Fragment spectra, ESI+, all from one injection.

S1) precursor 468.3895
463.160[0.089]
455.995[0.031]
445.149[0.034]
440.148[0.080]
342.216[0.052]
305.151[0.032]
283.174[0.160] (C12H27O7+ (C12H27N lost))
255.137[0.031]
242.908[0.031]
239.146[0.037]
195.121[0.057]
184.073[0.179]
177.112[0.222]
151.097[0.032]
133.086[0.885]
109.101[0.076] (C8H13+)
107.070[0.085] (C4H11O3+)
104.106[0.035]
97.101[0.032]
89.059[1.000]
85.101[0.178] (C6H13+)
71.085[0.126] (C5H11+)
57.070[0.070] (C4H9+)
Assignment: Tentatively Hexaethylene glycol monododecyl ether, CCCCCCCCCCCCOCCOCCOCCOCCOCCOCCO or a related isomer (C24H50O7, [M+NH4]+). Estimated probability 0.53. Elutes at 610 s.
Possible structures for C24H50O7 [M+NH4]+ (probability): 0.53 Hexaethylene glycol monododecyl ether, CCCCCCCCCCCCOCCOCCOCCOCCOCCOCCO; 0.47 other

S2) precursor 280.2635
280.263[0.928] (precursor)
263.236[1.000] (C18H31O+ (NH3 lost))
245.226[0.805] (C18H29+ (H2O + NH3 lost))
221.226[0.065] (C16H29+ (C2H5NO lost))
189.163[0.068]
179.179[0.115] (C13H23+ (C5H11NO lost))
175.148[0.107]
165.163[0.123] (C12H21+ (C6H13NO lost))
163.148[0.115] (C12H19+ (C6H15NO lost))
161.132[0.097]
156.138[0.068] (C9H18NO+ (C9H16 lost))
151.148[0.093] (C11H19+ (C7H15NO lost))
149.132[0.136] (C11H17+ (C7H17NO lost))
147.117[0.103] (C11H15+ (C7H19NO lost))
142.122[0.079] (C8H16NO+ (C10H18 lost))
137.132[0.108] (C10H17+ (C8H17NO lost))
135.117[0.108] (C10H15+ (C8H19NO lost))
133.101[0.098] (C10H13+ (C8H21NO lost))
128.107[0.106] (C7H14NO+ (C11H20 lost))
123.116[0.135] (C9H15+ (C9H19NO lost))
121.101[0.083] (C9H13+ (C9H21NO lost))
114.091[0.102] (C6H12NO+ (C12H22 lost))
109.101[0.199] (C8H13+ (C10H21NO lost))
100.075[0.062] (C5H10NO+ (C13H24 lost))
97.101[0.105] (C7H13+ (C11H21NO lost))
95.085[0.188] (C7H11+ (C11H23NO lost))
83.085[0.098] (C6H11+ (C12H23NO lost))
81.069[0.120] (C6H9+ (C12H25NO lost))
Assignment: Tentatively the lipid FA 18:2 amide (C18H33NO, [M+H]+). Estimated probability 0.65. Elutes at 612 s.

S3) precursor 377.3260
227.200[0.065]
195.122[0.561] (C8H19O5+ (C13H26 lost))
177.112[0.118]
151.096[0.159] (C6H15O4+)
133.086[0.766]
130.086[0.037]
107.070[0.131] (C4H11O3+)
89.059[1.000]
85.101[0.245] (C6H13+)
71.085[0.286] (C5H11+)
57.070[0.125] (C4H9+)
Assignment: Tentatively 2-[2-[2-(2-tridecoxyethoxy)ethoxy]ethoxy]ethanol, CCCCCCCCCCCCCOCCOCCOCCOCCO or a related isomer (C21H44O5, [M+H]+). Class: Organooxygen compounds. Estimated probability 0.58. Elutes at 617 s.
Possible structures for C21H44O5 [M+H]+ (probability): 0.58 2-[2-[2-(2-tridecoxyethoxy)ethoxy]ethoxy]ethanol, CCCCCCCCCCCCCOCCOCCOCCOCCO; 0.42 other

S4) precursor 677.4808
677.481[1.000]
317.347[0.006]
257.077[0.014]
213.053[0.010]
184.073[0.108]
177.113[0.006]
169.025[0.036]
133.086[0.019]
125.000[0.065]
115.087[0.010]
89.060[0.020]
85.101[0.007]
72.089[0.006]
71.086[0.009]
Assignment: Fragments with one fitting formula: 133.086 C6H13O3+, 115.087 C5H11N2O+, 89.060 C4H9O2+, 85.101 C6H13+, 71.086 C5H11+. Elutes at 618 s.

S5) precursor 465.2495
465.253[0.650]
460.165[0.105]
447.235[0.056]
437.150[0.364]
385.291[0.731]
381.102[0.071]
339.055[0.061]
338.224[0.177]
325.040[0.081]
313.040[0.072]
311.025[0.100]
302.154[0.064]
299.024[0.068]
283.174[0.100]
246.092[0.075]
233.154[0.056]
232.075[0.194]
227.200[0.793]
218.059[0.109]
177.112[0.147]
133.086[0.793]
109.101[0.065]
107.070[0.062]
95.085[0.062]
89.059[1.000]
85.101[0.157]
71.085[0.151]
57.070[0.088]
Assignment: Mass differences fit SO3 to 385.291. Fragments with one fitting formula: 133.086 C6H13O3+, 109.101 C8H13+, 107.070 C4H11O3+, 95.085 C7H11+, 89.059 C4H9O2+, 85.101 C6H13+, 71.085 C5H11+, 57.070 C4H9+. Elutes at 624 s.

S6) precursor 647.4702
647.469[1.000] (precursor)
572.194[0.006]
571.188[0.005]
543.193[0.009]
305.247[0.152] (C20H33O2+)
287.235[0.009]
243.210[0.015] (C18H27+)
184.073[0.013]
163.147[0.009] (C12H19+)
161.131[0.005]
149.131[0.008] (C11H17+)
147.116[0.008] (C11H15+)
145.101[0.006]
135.116[0.010] (C10H15+)
133.100[0.006]
133.086[0.020] (C6H13O3+)
121.101[0.012] (C9H13+)
119.085[0.005]
109.100[0.007] (C8H13+)
107.085[0.009] (C8H11+)
95.085[0.009] (C7H11+)
93.069[0.007] (C7H9+)
89.059[0.024] (C4H9O2+)
87.043[0.008] (C4H7O2+)
81.069[0.007] (C6H9+)
Assignment: Tentatively CCCCCCCCCCCCCCCOCCOCCOCCOCCOCCOCCOCCOCCOCCO or a related isomer (C33H68O10, [M+Na]+). Another ion of the same compound would help confirm this. Estimated probability 0.51. Elutes at 625 s.

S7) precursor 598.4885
517.364[0.154]
404.092[0.110]
331.125[0.074]
308.172[0.073]
263.166[0.073]
191.128[0.108]
177.112[0.199]
147.102[0.117] (C7H15O3+)
135.100[0.080] (C6H15O3+)
133.085[0.581]
131.107[0.135] (C7H15O2+)
125.132[0.131] (C9H17+)
119.980[0.076]
117.091[0.117] (C6H13O2+)
113.132[0.131] (C8H17+)
111.117[0.270] (C8H15+)
103.075[0.120] (C5H11O2+)
99.117[0.150] (C7H15+)
97.966[0.106]
97.101[0.191] (C7H13+)
89.117[0.074]
89.059[0.687]
87.044[0.165] (C4H7O2+)
85.101[1.000] (C6H13+)
71.085[0.887] (C5H11+)
69.070[0.128] (C5H9+)
58.914[0.074]
57.070[0.400] (C4H9+)
Assignment: Tentatively CCCCCCCCCCCCCCCOCCOCCOCCOCCOCCOCCOCCOCCO or a related isomer (C31H64O9, [M+NH4]+). Class: Organooxygen compounds. Estimated probability 0.52. Elutes at 627 s.
Possible structures for C31H64O9 [M+NH4]+ (probability): 0.05 CCCCCCCCCCCCCCCOCCOCCOCCOCCOCCOCCOCCOCCO; 0.04 CCCCCCCCCCCCCOCC(C)OCC(C)OCCOCCOCCOCCOCCOCCO; 0.04 CCCCCCCCCCCCOCC(C)OCC(C)OCC(C)OCCOCCOCCOCCOCCO; 0.87 other

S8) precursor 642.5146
566.369[0.097]
446.345[0.379]
445.157[0.091]
432.374[0.442]
432.325[0.122]
428.337[0.091]
283.265[0.123]
227.202[0.094]
191.130[0.091]
184.075[0.079] (C12H10NO+)
177.111[0.339] (C8H17O4+)
152.950[0.079]
133.085[0.854] (C6H13O3+)
131.106[0.135] (C7H15O2+)
127.148[0.082] (C9H19+)
125.132[0.149] (C9H17+)
117.954[0.082]
117.091[0.229] (C6H13O2+)
117.055[0.098] (C5H9O3+)
111.117[0.272] (C8H15+)
99.117[0.155] (C7H15+)
97.101[0.286] (C7H13+)
89.059[0.917] (C4H9O2+)
87.044[0.288] (C4H7O2+)
85.101[0.869] (C6H13+)
73.065[0.086] (C4H9O+)
71.085[1.000] (C5H11+)
57.070[0.487] (C4H9+)
Assignment: Tentatively CCCCCCCCCCCCCCCOCCOCCOCCOCCOCCOCCOCCOCCOCCO or a related isomer (C33H68O10, [M+NH4]+). Estimated probability 0.52. Elutes at 627 s.
Possible structures for C33H68O10 [M+NH4]+ (probability): 0.23 CCCCCCCCCCCCCCCOCCOCCOCCOCCOCCOCCOCCOCCOCCO; 0.09 CCCCCCCCCCCCCOCC(C)OCC(C)OCCOCCOCCOCCOCCOCCOCCO; 0.07 CCCCCCCCCCCCOCC(C)OCC(C)OCC(C)OCCOCCOCCOCCOCCOCCO; 0.03 CCCCCCCCCCCCCCOCC(C)OCCOCCOCCOCCOCCOCCOCCOCCO (in silico); 0.58 other

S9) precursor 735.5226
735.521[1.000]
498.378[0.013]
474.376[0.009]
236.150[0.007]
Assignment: Tentative composition C37H76NaO12+. Another ion of the same compound would help confirm this. Elutes at 629 s.

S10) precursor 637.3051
637.300[0.054] (precursor)
582.244[0.686]
581.241[1.000] (C29H43O8P2+ (C4H8 lost))
526.182[0.399]
525.179[0.811] (C25H35O8P2+ (C8H16 lost))
470.120[0.070]
469.116[0.142] (C21H27O8P2+ (C12H24 lost))
394.089[0.154]
393.085[0.604] (C15H23O8P2+)
338.027[0.079]
337.023[0.406] (C11H15O8P2+)
311.294[0.045] (C20H39O2+)
307.263[0.095] (C20H35O2+)
295.108[0.050] (C15H20O4P+)
283.263[0.043] (C18H35O2+)
239.046[0.090] (C11H12O4P+)
147.116[0.086] (C11H15+)
Assignment: Tentative composition C33H51O8P2+. Estimated probability 0.58. Elutes at 630 s.
Possible structures for C33H50O8P2 [M+H]+ (probability): 0.47 CC(C)(C)c1ccc(OP2(=O)OCC3(CO2)COP(=O)(Oc2ccc(C(C)(C)C)cc2C(C)(C)C)OC3)c(C(C)(C)C)c1; 0.53 other

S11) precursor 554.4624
551.206[0.147]
547.377[0.144]
509.004[0.154]
474.344[0.399]
367.366[0.159]
356.259[0.160]
267.235[0.143]
177.111[0.238]
158.059[0.146]
147.101[0.280] (C7H15O3+)
143.956[0.145]
133.086[0.839]
131.105[0.246]
127.147[0.160] (C9H19+)
125.132[0.286] (C9H17+)
117.054[0.131] (C5H9O3+)
113.131[0.175]
111.116[0.419] (C8H15+)
89.059[0.834]
87.043[0.544] (C4H7O2+)
85.101[1.000] (C6H13+)
81.051[0.129]
71.085[0.961] (C5H11+)
57.070[0.544] (C4H9+)
Assignment: Tentatively CCCCCCCCCCCCCCCOCCOCCOCCOCCOCCOCCOCCO or a related isomer (C29H60O8, [M+NH4]+). Class: Organooxygen compounds. Estimated probability 0.51. Elutes at 632 s.
Possible structures for C29H60O8 [M+NH4]+ (probability): 0.08 CCCCCCCCCCCCOCC(C)OCC(C)OCC(C)OCCOCCOCCOCCO; 0.07 CCCCCCCCCCCCCCCOCCOCCOCCOCCOCCOCCOCCO; 0.06 CCCCCCCCCCCCCOCC(C)OCC(C)OCCOCCOCCOCCOCCO; 0.04 CCCCCCCCCCCCCCOCC(C)OCCOCCOCCOCCOCCOCCO; 0.75 other

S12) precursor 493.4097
451.656[0.071]
427.319[0.071]
413.322[1.000]
279.336[0.070]
279.208[0.064]
211.093[0.124]
191.127[0.066] (C9H19O4+)
177.110[0.062]
171.117[0.077] (C13H15+)
147.888[0.071]
133.085[0.249]
131.106[0.082] (C7H15O2+)
121.122[0.099]
111.116[0.225] (C8H15+)
111.043[0.122] (C6H7O2+)
107.001[0.067]
103.075[0.066] (C5H11O2+)
99.116[0.106] (C7H15+)
97.100[0.110] (C7H13+)
95.085[0.080] (C7H11+)
89.059[0.570]
87.079[0.096] (C5H11O+)
87.043[0.076] (C4H7O2+)
85.101[0.725] (C6H13+)
83.085[0.170] (C6H11+)
71.085[0.838] (C5H11+)
69.069[0.208] (C5H9+)
57.070[0.379] (C4H9+)
Assignment: Tentative composition C27H57O7+. Estimated probability 0.70. Elutes at 632 s.
Possible structures for C27H56O7 [M+H]+ (probability): 0.30 CCCCCCCCCCCCOCC(C)OCC(C)OCC(C)OCCOCCOCCO; 0.05 CCCCCCCCCCCCCOCC(C)OCC(C)OCCOCCOCCOCCO; 0.65 other

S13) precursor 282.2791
282.279[1.000] (precursor)
265.252[0.357] (C18H33O+ (NH3 lost))
247.242[0.424] (C18H31+ (H2O + NH3 lost))
191.179[0.055]
177.163[0.064]
163.148[0.088]
156.138[0.060] (C9H18NO+ (C9H18 lost))
153.127[0.050] (C10H17O+ (C8H19N lost))
149.132[0.150] (C11H17+ (C7H19NO lost))
142.122[0.086] (C8H16NO+ (C10H20 lost))
139.111[0.057] (C9H15O+ (C9H21N lost))
135.117[0.147] (C10H15+ (C8H21NO lost))
128.107[0.116] (C7H14NO+ (C11H22 lost))
125.132[0.047] (C9H17+ (C9H19NO lost))
125.096[0.064] (C8H13O+ (C10H23N lost))
123.116[0.062] (C9H15+ (C9H21NO lost))
121.101[0.097] (C9H13+ (C9H23NO lost))
114.091[0.138] (C6H12NO+ (C12H24 lost))
111.116[0.147] (C8H15+ (C10H21NO lost))
111.080[0.071] (C7H11O+ (C11H25N lost))
109.101[0.094] (C8H13+ (C10H23NO lost))
100.075[0.080] (C5H10NO+ (C13H26 lost))
97.101[0.215] (C7H13+ (C11H23NO lost))
97.064[0.046] (C6H9O+ (C12H27N lost))
95.085[0.114] (C7H11+ (C11H25NO lost))
83.085[0.154] (C6H11+ (C12H25NO lost))
81.069[0.071] (C6H9+)
69.070[0.079] (C5H9+)
Assignment: Tentatively the lipid FA 18:1 amide (C18H35NO, [M+H]+). Estimated probability 0.51. Elutes at 635 s.

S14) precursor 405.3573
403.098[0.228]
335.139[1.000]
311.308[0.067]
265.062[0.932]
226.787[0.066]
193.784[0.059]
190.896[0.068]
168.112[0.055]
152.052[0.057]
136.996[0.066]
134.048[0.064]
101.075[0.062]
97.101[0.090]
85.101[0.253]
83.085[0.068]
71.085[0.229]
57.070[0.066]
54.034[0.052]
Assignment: Tentative composition C23H49O5+. A better scan would help confirm this. Elutes at 637 s.

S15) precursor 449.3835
431.295[0.085]
392.697[0.051]
369.295[0.208]
341.208[0.110]
313.274[0.122]
293.156[0.053]
211.039[0.060]
191.088[0.052]
188.080[0.051]
155.010[0.218]
147.102[0.077] (C7H15O3+)
136.999[0.081]
133.086[0.236]
125.132[0.091] (C9H17+)
113.133[0.115] (C8H17+)
111.117[0.270] (C8H15+)
109.101[0.096] (C8H13+)
107.025[0.057]
103.075[0.249] (C5H11O2+)
99.117[0.128] (C7H15+)
97.101[0.278] (C7H13+)
89.059[0.491]
85.101[1.000] (C6H13+)
83.086[0.110] (C6H11+)
71.085[0.930] (C5H11+)
69.070[0.107] (C5H9+)
59.049[0.103] (C3H7O+)
57.070[0.408] (C4H9+)
Assignment: Tentative composition C25H53O6+. Estimated probability 0.51. Elutes at 637 s.
Possible structures for C25H52O6 [M+H]+ (probability): 0.10 CCCCCCCCCCCCCOCC(C)OCC(C)OCCOCCOCCO; 0.06 CCCCCCCCCCCCOCC(C)OCC(C)OCC(C)OCCOCCO; 0.84 other

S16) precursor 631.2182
631.217[1.000] (precursor)
599.190[0.008]
588.232[0.037]
587.227[0.195] (C35H31N4O5+ (CO2 lost))
585.207[0.010]
572.200[0.042]
571.196[0.181] (C34H27N4O5+ (C2H4O2 lost))
557.177[0.010]
556.204[0.039]
555.201[0.198] (C34H27N4O4+ (C2H4O3 lost))
553.177[0.015]
545.215[0.012]
544.202[0.022]
543.200[0.016] (C33H27N4O4+ (C3H4O3 lost))
540.177[0.015]
539.174[0.019]
531.196[0.009]
528.212[0.051]
527.206[0.124]
526.198[0.041]
525.191[0.022]
523.174[0.028]
500.217[0.012]
499.212[0.016] (C32H27N4O2+ (C4H4O5 lost))
496.185[0.009] (C29H26N3O5+ (C7H5NO2 lost))
495.177[0.008]
Assignment: Likely formula C36H30N4O7 ([M+H]+, ion C36H31N4O7+). Estimated probability 0.81. Elutes at 639 s.
Possible structures for C36H30N4O7 [M+H]+ (probability): 0.22 C=CC1=C(C(=O)OC)c2cc3[nH]c(cc4nc(c5c6[nH]c(cc1n2)c(C)c6C(=O)C5C(=O)OC)C(C=CC(=O)O)=C4C)c(C)c3C=C; 0.78 other

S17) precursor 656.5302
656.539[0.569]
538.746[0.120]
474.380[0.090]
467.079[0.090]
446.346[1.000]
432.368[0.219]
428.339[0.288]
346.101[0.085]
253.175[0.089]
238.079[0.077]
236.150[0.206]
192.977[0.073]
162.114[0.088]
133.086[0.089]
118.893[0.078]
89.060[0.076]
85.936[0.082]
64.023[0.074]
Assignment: The ion is C34H74NO10+. A better scan would help confirm this. Elutes at 639 s.

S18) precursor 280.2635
280.263[1.000] (precursor)
264.240[0.096]
263.237[0.537] (C18H31O+ (NH3 lost))
246.229[0.077]
245.226[0.477] (C18H29+ (H2O + NH3 lost))
221.226[0.084] (C16H29+ (C2H5NO lost))
189.164[0.041]
179.179[0.048] (C13H23+ (C5H11NO lost))
175.148[0.049]
165.163[0.058] (C12H21+ (C6H13NO lost))
163.148[0.061] (C12H19+ (C6H15NO lost))
161.132[0.059]
151.148[0.049] (C11H19+ (C7H15NO lost))
149.132[0.078] (C11H17+ (C7H17NO lost))
147.117[0.061] (C11H15+ (C7H19NO lost))
142.122[0.039] (C8H16NO+ (C10H18 lost))
137.132[0.055] (C10H17+ (C8H17NO lost))
135.117[0.062] (C10H15+ (C8H19NO lost))
133.101[0.047] (C10H13+ (C8H21NO lost))
128.107[0.048] (C7H14NO+ (C11H20 lost))
123.117[0.082] (C9H15+ (C9H19NO lost))
121.101[0.057] (C9H13+ (C9H21NO lost))
114.091[0.055] (C6H12NO+ (C12H22 lost))
109.101[0.106] (C8H13+ (C10H21NO lost))
97.101[0.060] (C7H13+ (C11H21NO lost))
95.085[0.104] (C7H11+ (C11H23NO lost))
83.085[0.053] (C6H11+ (C12H23NO lost))
81.070[0.073] (C6H9+ (C12H25NO lost))
Assignment: Tentatively the lipid FA 18:2 amide (C18H33NO, [M+H]+). Estimated probability 0.62. Elutes at 640 s.

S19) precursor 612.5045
535.082[0.068]
500.567[0.070]
450.734[0.069]
429.310[0.096]
218.018[0.064]
191.127[0.080] (C9H19O4+)
177.111[0.145]
147.102[0.272] (C7H15O3+)
137.031[0.071]
133.085[0.552]
131.106[0.198] (C7H15O2+)
129.090[0.102] (C7H13O2+)
125.131[0.190] (C9H17+)
117.090[0.207] (C6H13O2+)
114.876[0.072]
113.132[0.148] (C8H17+)
111.116[0.424] (C8H15+)
103.075[0.215] (C5H11O2+)
97.100[0.212] (C7H13+)
89.059[0.668]
87.043[0.128] (C4H7O2+)
86.885[0.061]
85.101[1.000] (C6H13+)
79.932[0.071]
71.085[0.934] (C5H11+)
69.897[0.062]
69.069[0.081] (C5H9+)
57.070[0.426] (C4H9+)
Assignment: Tentatively CCCCCCCCCCCCCCCCOCCOCCOCCOCCOCCOCCOCCOCCO or a related isomer (C32H66O9, [M+NH4]+). Class: Organooxygen compounds. Estimated probability 0.52. Elutes at 640 s.
Possible structures for C32H66O9 [M+NH4]+ (probability): 0.16 CCCCCCCCCCCCCOCC(C)OCC(C)OCC(C)OCCOCCOCCOCCOCCO; 0.10 CCCCCCCCCCCCCOCCOCCOCCOCCOCCOCCOCCOCCOC(C)C; 0.06 CCCCCCCCCCCCCCCCOCCOCCOCCOCCOCCOCCOCCOCCO; 0.68 other

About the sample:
Source given for the study: environmental samples
Mass spectrometer: LTQ Orbitrap Elite
Material: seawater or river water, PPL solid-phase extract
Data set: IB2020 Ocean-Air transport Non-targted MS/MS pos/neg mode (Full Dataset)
